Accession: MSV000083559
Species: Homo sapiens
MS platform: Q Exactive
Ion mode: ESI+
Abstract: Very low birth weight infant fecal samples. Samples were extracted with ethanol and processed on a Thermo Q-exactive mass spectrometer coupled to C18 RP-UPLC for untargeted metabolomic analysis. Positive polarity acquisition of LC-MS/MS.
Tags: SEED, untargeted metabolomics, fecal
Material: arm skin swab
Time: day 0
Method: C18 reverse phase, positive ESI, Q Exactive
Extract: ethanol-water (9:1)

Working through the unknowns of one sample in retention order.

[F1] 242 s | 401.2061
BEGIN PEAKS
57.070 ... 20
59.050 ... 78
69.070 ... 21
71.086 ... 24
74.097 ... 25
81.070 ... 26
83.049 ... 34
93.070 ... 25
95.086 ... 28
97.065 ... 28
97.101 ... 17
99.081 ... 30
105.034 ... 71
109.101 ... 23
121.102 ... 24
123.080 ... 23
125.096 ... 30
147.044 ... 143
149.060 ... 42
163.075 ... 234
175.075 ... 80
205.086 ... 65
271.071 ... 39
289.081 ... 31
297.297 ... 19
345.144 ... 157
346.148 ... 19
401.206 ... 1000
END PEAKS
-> Mass differences fit C4H8 to 345.144. By mass alone: 121.102 C9H13+, 109.101 C8H13+, 97.101 C7H13+, 95.086 C7H11+, 93.070 C7H9+, 81.070 C6H9+, 74.097 C4H12N+, 71.086 C5H11+, 69.070 C5H9+, 59.050 C3H7O+, 57.070 C4H9+. Formula candidates: C22H29N2O5+ (score 0.20, explains 100%). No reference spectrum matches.

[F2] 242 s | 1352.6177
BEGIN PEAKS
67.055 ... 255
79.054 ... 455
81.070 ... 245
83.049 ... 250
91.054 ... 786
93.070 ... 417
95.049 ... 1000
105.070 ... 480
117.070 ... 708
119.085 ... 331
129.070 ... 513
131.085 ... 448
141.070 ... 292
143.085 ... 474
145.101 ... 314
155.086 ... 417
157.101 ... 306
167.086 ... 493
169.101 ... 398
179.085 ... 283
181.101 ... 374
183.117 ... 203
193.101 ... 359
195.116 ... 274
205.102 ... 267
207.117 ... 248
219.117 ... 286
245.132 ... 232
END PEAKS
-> By mass alone: 169.101 C13H13+, 157.101 C12H13+, 155.086 C12H11+, 145.101 C11H13+, 143.085 C11H11+, 141.070 C11H9+, 131.085 C10H11+, 129.070 C10H9+, 119.085 C9H11+, 117.070 C9H9+, 105.070 C8H9+, 93.070 C7H9+, 91.054 C7H7+, 81.070 C6H9+, 79.054 C6H7+, 67.055 C5H7+. Possible markers: 91.054 (benzyl or tropylium). No confident formula. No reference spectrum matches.

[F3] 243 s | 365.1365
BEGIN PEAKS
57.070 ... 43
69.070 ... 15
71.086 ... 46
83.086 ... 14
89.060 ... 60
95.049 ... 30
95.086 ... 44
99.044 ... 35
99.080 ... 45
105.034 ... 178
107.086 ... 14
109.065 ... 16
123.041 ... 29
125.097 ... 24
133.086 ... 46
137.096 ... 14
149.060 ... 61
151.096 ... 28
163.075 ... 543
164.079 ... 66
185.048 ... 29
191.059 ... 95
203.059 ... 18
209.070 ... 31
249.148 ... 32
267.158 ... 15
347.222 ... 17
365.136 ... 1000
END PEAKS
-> Likely Di(propylene glycol) dibenzoate, CC(COCC(C)OC(=O)c1ccccc1)OC(=O)c1ccccc1 or a close isomer (C20H22O5, [M+Na]+). This ion alone may not settle the call. Confidence 0.74.
Peaks: 57.070 C4H9+; 71.086 C5H11+; 95.049 C6H7O+; 95.086 C7H11+; 99.044 C5H7O2+; 99.080 C6H11O+; 105.034 C7H5O+; 123.041 C5H8NaO2+; 125.097 C8H13O+; 149.060 C9H9O2+; 151.096 C6H15O4+; 163.075 C10H11O2+; 365.136 precursor

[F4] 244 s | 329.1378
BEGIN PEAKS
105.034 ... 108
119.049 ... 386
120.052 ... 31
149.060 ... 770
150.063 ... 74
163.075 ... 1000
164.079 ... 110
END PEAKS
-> Tentatively 2-(2-benzoyloxyethoxy)ethyl 4-methylbenzoate, Cc1ccc(C(=O)OCCOCCOC(=O)c2ccccc2)cc1 (C19H20O5, [M+H]+). Likely class: Benzene and substituted derivatives. Confidence 0.62.
Possible structures for C19H20O5 [M+H]+ (probability): 2-(2-benzoyloxyethoxy)ethyl 4-methylbenzoate, Cc1ccc(C(=O)OCCOCCOC(=O)c2ccccc2)cc1 0.62; other 0.38
Peaks: 105.034 C7H5O+; 119.049 C8H7O+; 149.060 C9H9O2+; 163.075 C10H11O2+

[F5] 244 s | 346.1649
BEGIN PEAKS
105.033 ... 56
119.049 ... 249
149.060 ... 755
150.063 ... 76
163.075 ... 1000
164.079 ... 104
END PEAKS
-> [M+NH4]+ of C19H20O5; a weak lead is 2-(2-benzoyloxyethoxy)ethyl 4-methylbenzoate, Cc1ccc(C(=O)OCCOCCOC(=O)c2ccccc2)cc1 or something close to it. Likely class: Benzene and substituted derivatives. Confidence 0.51.
Possible structures for C19H20O5 [M+NH4]+ (probability): 2-(2-benzoyloxyethoxy)ethyl 4-methylbenzoate, Cc1ccc(C(=O)OCCOCCOC(=O)c2ccccc2)cc1 0.39; Cc1cccc(C(=O)OCCOCCOC(=O)c2ccccc2)c1 (in silico) 0.04; other 0.57
Peaks: 105.033 C7H5O+; 119.049 C8H7O+; 149.060 C9H9O2+; 163.075 C10H11O2+

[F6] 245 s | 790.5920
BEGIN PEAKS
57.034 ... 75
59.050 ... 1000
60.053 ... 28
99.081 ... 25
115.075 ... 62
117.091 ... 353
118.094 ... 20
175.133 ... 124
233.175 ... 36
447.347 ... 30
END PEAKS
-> Likely CC(O)COC(C)COC(C)COC(C)COC(C)COC(C)COC(C)COC(C)COC(C)COC(C)COC(C)COC(C)COC(C)CO (C39H80O14, [M+NH4]+). Likely class: Organooxygen compounds. Confidence 0.77.
Possible structures for C39H80O14 [M+NH4]+ (probability): CC(O)COC(C)COC(C)COC(C)COC(C)COC(C)COC(C)COC(C)COC(C)COC(C)COC(C)COC(C)COC(C)CO 0.77; other 0.23
Peaks: 57.034 C3H5O+; 59.050 C3H7O+; 115.075 C6H11O2+; 117.091 C6H13O2+; 175.133 C9H19O3+

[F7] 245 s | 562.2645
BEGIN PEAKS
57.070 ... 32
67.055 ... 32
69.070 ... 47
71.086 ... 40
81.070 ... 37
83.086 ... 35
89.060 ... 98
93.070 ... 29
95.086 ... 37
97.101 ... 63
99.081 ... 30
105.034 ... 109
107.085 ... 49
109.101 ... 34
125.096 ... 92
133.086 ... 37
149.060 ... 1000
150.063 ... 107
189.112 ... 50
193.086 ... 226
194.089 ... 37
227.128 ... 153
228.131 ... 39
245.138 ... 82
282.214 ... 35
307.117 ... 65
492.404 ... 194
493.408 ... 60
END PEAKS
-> Ion formula probably C29H40NO10+. Confidence 0.57.
Peaks: 69.070 C5H9+; 89.060 C4H9O2+; 97.101 C7H13+; 105.034 C7H5O+; 107.085 C8H11+; 125.096 C8H13O+; 149.060 C9H9O2+; 189.112 C9H17O4+; 193.086 C11H13O3+; 227.128 C12H19O4+; 245.138 C12H21O5+; 307.117 C16H19O6+

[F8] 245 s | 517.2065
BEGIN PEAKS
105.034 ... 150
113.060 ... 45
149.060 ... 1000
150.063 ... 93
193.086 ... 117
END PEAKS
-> Ion formula probably C27H33O10+. Likely class: Benzene and substituted derivatives. Confidence 0.90.
Peaks: 105.034 C7H5O+; 113.060 C6H9O2+; 149.060 C9H9O2+; 193.086 C11H13O3+

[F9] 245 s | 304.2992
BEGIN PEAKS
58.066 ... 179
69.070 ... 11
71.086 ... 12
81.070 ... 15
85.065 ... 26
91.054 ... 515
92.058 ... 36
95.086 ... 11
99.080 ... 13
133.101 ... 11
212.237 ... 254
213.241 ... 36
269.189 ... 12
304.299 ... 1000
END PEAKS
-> [M]+ of C21H38N; a weak lead is Benzododecinium, CCCCCCCCCCCC[N+](C)(C)Cc1ccccc1 or something close to it. Likely class: Benzene and substituted derivatives. Confidence 0.54.
Possible structures for C21H38N [M]+ (probability): Benzododecinium, CCCCCCCCCCCC[N+](C)(C)Cc1ccccc1 0.54; other 0.46
Peaks: 58.066 C3H8N+; 91.054 C7H7+; 212.237 C14H30N+ (loss of C7H8); 304.299 precursor

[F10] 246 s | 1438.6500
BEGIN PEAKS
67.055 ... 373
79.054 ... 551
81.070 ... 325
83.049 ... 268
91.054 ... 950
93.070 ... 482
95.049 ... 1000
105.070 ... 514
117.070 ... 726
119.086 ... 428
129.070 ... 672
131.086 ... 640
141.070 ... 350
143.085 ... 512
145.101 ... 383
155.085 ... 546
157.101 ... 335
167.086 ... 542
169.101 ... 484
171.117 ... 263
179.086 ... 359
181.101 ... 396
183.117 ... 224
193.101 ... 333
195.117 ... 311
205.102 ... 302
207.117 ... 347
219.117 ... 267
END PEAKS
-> By mass alone: 171.117 C13H15+, 169.101 C13H13+, 157.101 C12H13+, 155.085 C12H11+, 145.101 C11H13+, 143.085 C11H11+, 141.070 C11H9+, 131.086 C10H11+, 129.070 C10H9+, 119.086 C9H11+, 117.070 C9H9+, 105.070 C8H9+, 93.070 C7H9+, 91.054 C7H7+, 81.070 C6H9+, 79.054 C6H7+, 67.055 C5H7+. Possible markers: 91.054 (benzyl or tropylium). No confident formula. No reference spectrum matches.

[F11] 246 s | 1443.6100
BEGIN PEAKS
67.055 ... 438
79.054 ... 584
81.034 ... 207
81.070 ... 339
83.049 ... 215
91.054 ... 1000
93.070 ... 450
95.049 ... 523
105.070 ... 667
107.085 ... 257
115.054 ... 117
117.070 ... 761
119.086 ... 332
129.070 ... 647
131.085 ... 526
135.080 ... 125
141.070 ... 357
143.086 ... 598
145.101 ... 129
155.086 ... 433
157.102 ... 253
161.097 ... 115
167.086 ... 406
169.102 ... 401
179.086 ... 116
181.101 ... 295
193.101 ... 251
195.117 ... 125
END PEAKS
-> By mass alone: 169.102 C13H13+, 157.102 C12H13+, 155.086 C12H11+, 145.101 C11H13+, 143.086 C11H11+, 141.070 C11H9+, 131.085 C10H11+, 129.070 C10H9+, 119.086 C9H11+, 117.070 C9H9+, 115.054 C9H7+, 107.085 C8H11+, 105.070 C8H9+, 93.070 C7H9+, 91.054 C7H7+, 81.070 C6H9+, 81.034 C5H5O+, 79.054 C6H7+, 67.055 C5H7+. Possible markers: 91.054 (benzyl or tropylium). No confident formula. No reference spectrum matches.

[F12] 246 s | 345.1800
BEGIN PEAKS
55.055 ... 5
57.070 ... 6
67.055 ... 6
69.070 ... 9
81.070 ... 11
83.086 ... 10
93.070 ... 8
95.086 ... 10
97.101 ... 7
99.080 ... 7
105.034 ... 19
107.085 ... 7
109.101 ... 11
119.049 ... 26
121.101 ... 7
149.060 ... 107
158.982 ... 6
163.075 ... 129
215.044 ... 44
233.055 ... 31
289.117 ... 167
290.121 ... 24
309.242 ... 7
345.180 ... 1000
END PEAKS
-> Tentatively butyl 3-dibutoxyphosphorylpropanoate, CCCCOC(=O)CCP(=O)(OCCCC)OCCCC (C15H31O5P, [M+Na]+). Likely class: Organic phosphonic acids and derivatives. This ion alone may not settle the call. Confidence 0.68.
Peaks: 69.070 C5H9+; 81.070 C6H9+; 83.086 C6H11+; 93.070 C7H9+; 95.086 C7H11+; 97.101 C7H13+; 99.080 C6H11O+; 105.034 C7H5O+; 107.085 C8H11+; 109.101 C8H13+; 119.049 C8H7O+; 149.060 C9H9O2+; 163.075 C10H11O2+; 215.044 C7H13NaO4P+; 233.055 C7H15NaO5P+; 289.117 C11H23NaO5P+ (loss of C4H8); 345.180 precursor

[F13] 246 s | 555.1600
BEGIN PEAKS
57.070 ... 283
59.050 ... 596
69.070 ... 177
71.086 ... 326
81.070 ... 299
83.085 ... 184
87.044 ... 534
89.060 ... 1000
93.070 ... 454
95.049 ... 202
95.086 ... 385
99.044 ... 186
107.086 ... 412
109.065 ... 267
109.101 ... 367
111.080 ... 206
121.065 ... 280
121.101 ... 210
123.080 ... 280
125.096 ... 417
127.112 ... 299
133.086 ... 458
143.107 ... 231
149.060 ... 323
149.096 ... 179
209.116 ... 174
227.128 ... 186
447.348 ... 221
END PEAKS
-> By mass alone: 121.101 C9H13+, 109.101 C8H13+, 107.086 C8H11+, 95.086 C7H11+, 93.070 C7H9+, 89.060 C4H9O2+, 87.044 C4H7O2+, 83.085 C6H11+, 81.070 C6H9+, 71.086 C5H11+, 69.070 C5H9+, 59.050 C3H7O+, 57.070 C4H9+. Possible markers: 89.060 (polyethylene glycol unit). No confident formula. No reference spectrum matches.

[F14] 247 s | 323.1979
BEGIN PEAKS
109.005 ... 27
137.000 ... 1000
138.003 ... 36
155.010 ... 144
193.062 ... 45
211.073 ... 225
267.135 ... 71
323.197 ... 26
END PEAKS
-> Likely butyl 3-dibutoxyphosphorylpropanoate, CCCCOC(=O)CCP(=O)(OCCCC)OCCCC (C15H31O5P, [M+H]+). Likely class: Organic phosphonic acids and derivatives. Confidence 0.73.
Possible structures for C15H31O5P [M+H]+ (probability): butyl 3-dibutoxyphosphorylpropanoate, CCCCOC(=O)CCP(=O)(OCCCC)OCCCC 0.73; other 0.27
Peaks: 137.000 C3H6O4P+; 155.010 C3H8O5P+; 193.062 C7H14O4P+; 211.073 C7H16O5P+; 267.135 C11H24O5P+ (loss of C4H8); 323.197 precursor

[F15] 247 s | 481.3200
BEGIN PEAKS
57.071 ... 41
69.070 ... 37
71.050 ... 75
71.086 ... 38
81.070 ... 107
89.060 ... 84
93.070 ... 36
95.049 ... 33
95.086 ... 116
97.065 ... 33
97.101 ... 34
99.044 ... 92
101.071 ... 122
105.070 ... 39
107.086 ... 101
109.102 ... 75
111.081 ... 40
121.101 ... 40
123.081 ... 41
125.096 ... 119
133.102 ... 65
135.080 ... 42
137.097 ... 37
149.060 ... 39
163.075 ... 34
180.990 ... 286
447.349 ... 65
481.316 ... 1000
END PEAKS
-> By mass alone: 137.097 C9H13O+, 133.102 C10H13+, 123.081 C8H11O+, 121.101 C9H13+, 109.102 C8H13+, 107.086 C8H11+, 105.070 C8H9+, 101.071 C4H9N2O+, 99.044 C5H7O2+, 97.101 C7H13+, 97.065 C6H9O+, 95.086 C7H11+, 93.070 C7H9+, 89.060 C4H9O2+, 81.070 C6H9+, 71.086 C5H11+, 71.050 C4H7O+, 69.070 C5H9+, 57.071 C4H9+. Possible markers: 89.060 (polyethylene glycol unit). No confident formula. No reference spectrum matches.

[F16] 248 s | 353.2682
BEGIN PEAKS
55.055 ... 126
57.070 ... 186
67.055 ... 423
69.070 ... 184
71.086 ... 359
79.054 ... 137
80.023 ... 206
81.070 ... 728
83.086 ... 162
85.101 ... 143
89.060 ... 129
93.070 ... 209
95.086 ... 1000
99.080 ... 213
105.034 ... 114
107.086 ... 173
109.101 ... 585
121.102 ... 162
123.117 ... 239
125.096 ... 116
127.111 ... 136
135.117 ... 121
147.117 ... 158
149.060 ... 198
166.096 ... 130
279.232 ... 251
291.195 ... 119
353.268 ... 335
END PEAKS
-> C21H37O4+; most likely C21H36O4 as [M+H]+. No structure assigned. Confidence 0.84.
Peaks: 55.055 C4H7+; 57.070 C4H9+; 67.055 C5H7+; 69.070 C5H9+; 71.086 C5H11+; 79.054 C6H7+; 81.070 C6H9+; 83.086 C6H11+; 85.101 C6H13+; 93.070 C7H9+; 95.086 C7H11+; 99.080 C6H11O+; 105.034 C7H5O+; 107.086 C8H11+; 109.101 C8H13+; 121.102 C9H13+; 123.117 C9H15+; 125.096 C8H13O+; 127.111 C8H15O+; 135.117 C10H15+; 147.117 C11H15+; 149.060 C9H9O2+; 279.232 C18H31O2+ (loss of C3H6O2); 291.195 C18H27O3+ (loss of C3H10O); 353.268 precursor

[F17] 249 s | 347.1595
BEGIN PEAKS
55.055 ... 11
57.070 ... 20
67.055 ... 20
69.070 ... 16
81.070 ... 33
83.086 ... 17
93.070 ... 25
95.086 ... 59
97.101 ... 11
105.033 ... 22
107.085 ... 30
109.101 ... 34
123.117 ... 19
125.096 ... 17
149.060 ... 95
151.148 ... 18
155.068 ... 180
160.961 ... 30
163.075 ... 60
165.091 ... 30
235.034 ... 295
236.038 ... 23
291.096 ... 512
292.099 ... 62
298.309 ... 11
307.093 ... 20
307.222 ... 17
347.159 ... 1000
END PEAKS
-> Ion formula probably C14H29NaO6P+. Confidence 0.69.
Possible structures for C14H29O6P [M+Na]+ (probability): CCCCOC(=O)COP(=O)(OCCCC)OCCCC (in silico) 0.13; other 0.87
Peaks: 81.070 C6H9+; 93.070 C7H9+; 95.086 C7H11+; 105.033 C7H5O+; 107.085 C8H11+; 109.101 C8H13+; 149.060 C9H9O2+; 155.068 C6H12NaO3+; 160.961 C2H3NaO5P+; 163.075 C10H11O2+; 165.091 C10H13O2+; 235.034 C6H13NaO6P+; 291.096 C10H21NaO6P+ (loss of C4H8); 347.159 precursor

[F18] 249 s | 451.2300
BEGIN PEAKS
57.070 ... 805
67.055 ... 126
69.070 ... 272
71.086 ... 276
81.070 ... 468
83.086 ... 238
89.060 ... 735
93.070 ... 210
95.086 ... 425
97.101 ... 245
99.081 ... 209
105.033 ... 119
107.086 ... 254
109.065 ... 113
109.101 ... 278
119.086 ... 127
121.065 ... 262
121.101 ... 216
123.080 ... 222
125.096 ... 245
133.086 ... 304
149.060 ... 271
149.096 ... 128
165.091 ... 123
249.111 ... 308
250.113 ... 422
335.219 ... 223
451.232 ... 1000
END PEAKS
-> C22H36NaO8+; most likely C22H36O8 as [M+Na]+. No structure assigned. This ion alone may not settle the call. Confidence 0.85.
Peaks: 57.070 C4H9+; 67.055 C5H7+; 69.070 C5H9+; 71.086 C5H11+; 81.070 C6H9+; 83.086 C6H11+; 89.060 C4H9O2+; 93.070 C7H9+; 95.086 C7H11+; 97.101 C7H13+; 99.081 C6H11O+; 105.033 C7H5O+; 107.086 C8H11+; 109.065 C7H9O+; 109.101 C8H13+; 119.086 C9H11+; 121.065 C8H9O+; 121.101 C9H13+; 123.080 C8H11O+; 125.096 C8H13O+; 133.086 C6H13O3+; 149.060 C9H9O2+; 149.096 C10H13O+; 165.091 C10H13O2+; 249.111 C12H18NaO4+; 335.219 C18H32NaO4+; 451.232 precursor

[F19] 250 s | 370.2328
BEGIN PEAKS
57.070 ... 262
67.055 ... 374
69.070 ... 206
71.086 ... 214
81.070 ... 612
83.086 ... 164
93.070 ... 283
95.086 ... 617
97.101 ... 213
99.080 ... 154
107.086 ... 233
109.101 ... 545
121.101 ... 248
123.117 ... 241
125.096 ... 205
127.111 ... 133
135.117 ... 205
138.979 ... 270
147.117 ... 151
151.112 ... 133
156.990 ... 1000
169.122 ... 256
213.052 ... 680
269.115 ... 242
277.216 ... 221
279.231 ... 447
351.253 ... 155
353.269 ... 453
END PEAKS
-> By mass alone: 147.117 C11H15+, 135.117 C10H15+, 123.117 C9H15+, 121.101 C9H13+, 109.101 C8H13+, 107.086 C8H11+, 97.101 C7H13+, 95.086 C7H11+, 93.070 C7H9+, 83.086 C6H11+, 81.070 C6H9+, 71.086 C5H11+, 69.070 C5H9+, 67.055 C5H7+, 57.070 C4H9+. No confident formula. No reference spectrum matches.
